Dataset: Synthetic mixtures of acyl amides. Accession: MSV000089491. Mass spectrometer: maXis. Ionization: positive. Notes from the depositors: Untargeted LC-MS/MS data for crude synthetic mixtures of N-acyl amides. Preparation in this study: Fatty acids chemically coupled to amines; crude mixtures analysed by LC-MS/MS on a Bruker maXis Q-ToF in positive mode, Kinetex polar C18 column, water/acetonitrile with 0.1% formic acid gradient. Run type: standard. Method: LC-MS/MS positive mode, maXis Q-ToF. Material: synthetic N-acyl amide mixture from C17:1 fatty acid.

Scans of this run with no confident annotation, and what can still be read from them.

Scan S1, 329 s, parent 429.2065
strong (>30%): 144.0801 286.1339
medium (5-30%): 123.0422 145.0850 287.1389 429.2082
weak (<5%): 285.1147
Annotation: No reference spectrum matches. Ranked ion formulas (unconfirmed): C23H30ClN4O2+ (score 0.10, explains 100%). Fragments with one fitting formula: 144.0801 C10H10N+.

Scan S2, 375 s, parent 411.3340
strong (>30%): 158.0923 [C6H12N3O2+] 352.2841 [C21H38NO3+ loss of CH5N3] 411.3329 [precursor]
medium (5-30%): 112.0873 [C5H10N3+] 115.0852 116.0700 [C5H10NO2+] 123.0806 [C8H11O+] 130.0964 [C5H12N3O+] 159.0963 175.1196 283.1149 308.2907 353.2882 394.3108 395.3031 [C21H39N4O3+ loss of CH4]
weak (<5%): 95.0606 [C5H7N2+] 107.0891 207.0954 294.2766
Annotation: Tentatively the lipid FA 16:1 amide of arginine (C22H42N4O3, [M+H]+). (p = 0.62)

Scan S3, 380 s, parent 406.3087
strong (>30%): 110.0711 [C5H8N3+] 156.0765 [C6H10N3O2+]
medium (5-30%): 111.0743 157.0805 406.3076 [precursor]
weak (<5%): 95.0601 [C5H7N2+]
Annotation: Ion C23H40N3O3+, likely [M+H]+ of C23H39N3O3; structure open. Class: Carboxylic acids and derivatives. (p = 0.99)
